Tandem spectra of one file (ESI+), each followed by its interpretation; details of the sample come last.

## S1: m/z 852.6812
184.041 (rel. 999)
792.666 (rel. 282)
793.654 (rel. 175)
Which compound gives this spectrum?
Ion formula probably C50H95NO7P+. A better scan would help confirm this. tR 1431 s.

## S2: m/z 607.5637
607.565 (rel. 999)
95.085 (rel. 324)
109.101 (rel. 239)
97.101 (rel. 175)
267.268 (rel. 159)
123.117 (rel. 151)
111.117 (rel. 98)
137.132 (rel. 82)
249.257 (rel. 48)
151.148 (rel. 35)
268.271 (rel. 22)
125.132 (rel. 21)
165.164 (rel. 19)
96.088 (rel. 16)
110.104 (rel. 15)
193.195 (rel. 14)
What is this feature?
Ion formula C39H75O4+; adduct and structure open. Likely class: Glycerolipids. Confidence 1.00. tR 1496 s.

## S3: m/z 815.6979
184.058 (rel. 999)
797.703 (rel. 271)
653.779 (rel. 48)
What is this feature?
Ion formula probably C47H96N2O6P+. Much of the strong signal is not assigned to this ion. tR 1475 s.

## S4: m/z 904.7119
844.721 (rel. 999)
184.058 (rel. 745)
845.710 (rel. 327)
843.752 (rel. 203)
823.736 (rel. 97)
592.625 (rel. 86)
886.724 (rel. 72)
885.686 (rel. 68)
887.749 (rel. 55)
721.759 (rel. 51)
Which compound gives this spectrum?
Ion formula probably C54H99NO7P+. A better scan would help confirm this. tR 1432 s.

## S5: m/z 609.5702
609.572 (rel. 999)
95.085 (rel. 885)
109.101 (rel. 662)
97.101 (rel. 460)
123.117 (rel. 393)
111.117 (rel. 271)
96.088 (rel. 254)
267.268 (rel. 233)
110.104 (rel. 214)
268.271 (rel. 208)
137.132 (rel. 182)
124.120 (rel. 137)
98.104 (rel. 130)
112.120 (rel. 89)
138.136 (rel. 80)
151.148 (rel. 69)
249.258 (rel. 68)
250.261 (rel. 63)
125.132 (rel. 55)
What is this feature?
Fragments with one fitting formula: 109.101 C8H13+, 97.101 C7H13+, 95.085 C7H11+. Candidate ion formulas, none certain: C41H73N2O+, score 0.12. tR 1500 s.

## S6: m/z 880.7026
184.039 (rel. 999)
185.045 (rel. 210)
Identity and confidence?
Tentatively the lipid PC 44:3 (C52H98NO8P, [M+H-H2O]+). The selected precursor is its M+2 isotope peak. Confidence 0.59. tR 1429 s.

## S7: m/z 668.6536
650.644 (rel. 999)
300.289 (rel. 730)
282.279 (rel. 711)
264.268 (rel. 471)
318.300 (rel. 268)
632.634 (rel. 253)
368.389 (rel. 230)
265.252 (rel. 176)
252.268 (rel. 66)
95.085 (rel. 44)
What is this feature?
Neutral losses: H2O to 650.644, 2 H2O to 632.634. Probably Cer 42:0;O3, C42H85NO4, as [M+H]+. Confidence 0.72. tR 1485 s.

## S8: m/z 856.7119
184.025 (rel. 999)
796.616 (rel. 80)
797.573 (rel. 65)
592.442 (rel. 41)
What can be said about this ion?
Ion formula probably C50H99NO7P+. A better scan would help confirm this. tR 1480 s.

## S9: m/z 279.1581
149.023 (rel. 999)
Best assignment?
C16H23O4+; most likely C16H22O4 as [M+H]+. No structure assigned. Likely class: Benzene and substituted derivatives. Confidence 0.77. tR 1482 s.
Chance of each structure for C16H22O4 [M+H]+: Dibutyl phthalate, CCCCOC(=O)c1ccccc1C(=O)OCCCC: 0.27; Diisobutyl phthalate, CC(C)COC(=O)c1ccccc1C(=O)OCC(C)C: 0.08; Octyl hydrogen phthalate, CCCCCCCCOC(=O)c1ccccc1C(=O)O: 0.07; MEHP, CCCCC(CC)COC(=O)c1ccccc1C(=O)O: 0.05; none of these: 0.53

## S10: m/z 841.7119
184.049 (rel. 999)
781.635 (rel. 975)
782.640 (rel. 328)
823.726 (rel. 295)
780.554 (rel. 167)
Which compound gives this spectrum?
Tentatively the lipid SM 44:2;O2 (C49H97N2O6P, [M+H]+). tR 1453 s.

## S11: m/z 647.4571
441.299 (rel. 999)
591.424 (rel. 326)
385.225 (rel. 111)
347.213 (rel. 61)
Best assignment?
Ion formula probably C42H64O3P+. A better scan would help confirm this. tR 1477 s.

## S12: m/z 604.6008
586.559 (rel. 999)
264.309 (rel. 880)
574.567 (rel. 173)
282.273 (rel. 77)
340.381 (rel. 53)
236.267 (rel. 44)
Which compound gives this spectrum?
Ion formula C40H78NO2+; adduct and structure open. A better scan would help confirm this. Much of the strong signal is not assigned to this ion. tR 1465 s.

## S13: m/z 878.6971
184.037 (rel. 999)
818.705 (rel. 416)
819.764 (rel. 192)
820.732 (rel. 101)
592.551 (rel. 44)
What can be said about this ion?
Probably PC O-44:5, C52H96NO7P, as [M+H]+. A better scan would help confirm this. Confidence 0.73. tR 1436 s.

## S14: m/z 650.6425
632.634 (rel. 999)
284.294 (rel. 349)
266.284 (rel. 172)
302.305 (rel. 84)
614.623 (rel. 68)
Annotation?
Neutral losses: H2O to 632.634. Tentatively the lipid Cer 42:1;O2 (C42H83NO3, [M+H]+). Confidence 0.67. tR 1479 s.

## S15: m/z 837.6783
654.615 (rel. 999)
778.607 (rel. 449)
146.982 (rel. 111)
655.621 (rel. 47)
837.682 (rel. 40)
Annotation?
Neutral losses: C3H9N to 778.607. Probably SM 42:1;O2, C47H95N2O6P, as [M+Na]+. Confidence 0.83. tR 1450 s.

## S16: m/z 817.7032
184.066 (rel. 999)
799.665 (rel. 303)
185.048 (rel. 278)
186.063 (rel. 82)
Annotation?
Ion formula probably C47H96N2O6P+. The selected precursor is its M+2 isotope peak. tR 1457 s.

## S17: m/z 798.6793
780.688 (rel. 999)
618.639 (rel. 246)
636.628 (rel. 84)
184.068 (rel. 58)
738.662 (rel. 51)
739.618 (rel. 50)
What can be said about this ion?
Ion formula probably C47H92NO8+. Much of the strong signal is not assigned to this ion. tR 1439 s.

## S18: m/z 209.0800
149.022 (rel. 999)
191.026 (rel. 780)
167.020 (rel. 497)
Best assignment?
Ion formula probably C11H13O4+. A better scan would help confirm this. Much of the strong signal is not assigned to this ion. tR 1432 s.

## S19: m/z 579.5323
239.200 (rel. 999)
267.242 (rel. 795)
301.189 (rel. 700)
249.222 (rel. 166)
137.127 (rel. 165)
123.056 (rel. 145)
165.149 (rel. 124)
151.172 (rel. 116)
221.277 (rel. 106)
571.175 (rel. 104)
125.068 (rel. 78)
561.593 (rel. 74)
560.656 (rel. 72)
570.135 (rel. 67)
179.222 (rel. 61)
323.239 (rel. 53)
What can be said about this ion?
Ion formula C37H71O4+; adduct and structure open. A better scan would help confirm this. tR 1456 s.

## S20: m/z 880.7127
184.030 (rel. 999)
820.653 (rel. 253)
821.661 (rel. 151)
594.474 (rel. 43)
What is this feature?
Probably PC O-44:4, C52H98NO7P, as [M+H]+. A better scan would help confirm this. Confidence 0.77. tR 1485 s.

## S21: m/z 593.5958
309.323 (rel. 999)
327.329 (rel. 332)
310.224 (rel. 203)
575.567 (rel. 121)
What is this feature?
Ion formula probably C38H77N2O2+. A better scan would help confirm this. Much of the strong signal is not assigned to this ion. tR 1434 s.

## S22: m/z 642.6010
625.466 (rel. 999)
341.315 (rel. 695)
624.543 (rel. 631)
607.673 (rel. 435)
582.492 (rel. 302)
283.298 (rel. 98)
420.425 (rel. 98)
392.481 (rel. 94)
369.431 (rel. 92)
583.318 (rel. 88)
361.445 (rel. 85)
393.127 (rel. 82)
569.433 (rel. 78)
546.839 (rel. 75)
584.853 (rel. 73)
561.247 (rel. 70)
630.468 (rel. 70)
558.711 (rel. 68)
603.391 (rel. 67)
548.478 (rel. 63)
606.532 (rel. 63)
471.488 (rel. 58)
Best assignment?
Ion formula probably C39H80NO5+. tR 1499 s.

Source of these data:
Source: Homo sapiens
Mass spectrometer: LTQ Velos ETD
Run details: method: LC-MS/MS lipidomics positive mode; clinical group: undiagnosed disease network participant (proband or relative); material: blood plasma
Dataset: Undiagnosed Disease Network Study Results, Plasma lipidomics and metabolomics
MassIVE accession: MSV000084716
